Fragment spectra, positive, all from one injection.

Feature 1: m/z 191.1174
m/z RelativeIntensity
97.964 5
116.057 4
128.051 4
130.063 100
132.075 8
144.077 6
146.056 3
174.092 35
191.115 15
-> [M+H]+ of C11H14N2O, probably Tryptophanol, NC(CO)Cc1c[nH]c2ccccc12. Class: Indoles and derivatives. Estimated probability 0.71. Elutes at 71 s.
Possible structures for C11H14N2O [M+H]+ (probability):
  Tryptophanol, NC(CO)Cc1c[nH]c2ccccc12: 71%
  other: 29%
Assigned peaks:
  130.063 C9H8N+ indolylmethyl (quinolinium)
  174.092 C11H12NO+
  191.115 precursor

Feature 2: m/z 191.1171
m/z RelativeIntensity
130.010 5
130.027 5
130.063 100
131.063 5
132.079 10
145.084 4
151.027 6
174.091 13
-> Tentative composition C11H15N2O+. This scan alone may not settle the call. Much of the strong signal is not assigned to this ion. Elutes at 71 s.

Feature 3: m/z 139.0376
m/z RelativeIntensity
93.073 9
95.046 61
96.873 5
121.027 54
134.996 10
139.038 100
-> Composition C7H7O3+; not identified further. This scan alone may not settle the call. Elutes at 74 s.

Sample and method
Sample origin: Homo sapiens
Acquired on: maXis
Study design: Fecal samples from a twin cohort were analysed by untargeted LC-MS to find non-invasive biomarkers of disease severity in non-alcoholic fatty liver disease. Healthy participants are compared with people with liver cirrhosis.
Material: feces
Method: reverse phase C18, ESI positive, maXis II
Clinical group: liver cirrhosis
Extract: methanol-water (1:1)
Project: twin study
Keywords: fecal, NAFLD, twins
